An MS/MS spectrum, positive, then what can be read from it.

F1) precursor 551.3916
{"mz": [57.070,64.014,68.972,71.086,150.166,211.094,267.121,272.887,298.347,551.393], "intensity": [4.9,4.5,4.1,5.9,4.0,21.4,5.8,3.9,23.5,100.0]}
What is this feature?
The ion is C30H56NaO7+. A better scan would help confirm this. Elutes at 8.9 min.

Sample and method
Source: Mus musculus
Mass spectrometer: Q Exactive
Preparation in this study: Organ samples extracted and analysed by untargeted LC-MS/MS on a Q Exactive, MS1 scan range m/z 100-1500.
This injection: sex: female
Project: ABX 3D Mouse Plates 22-28
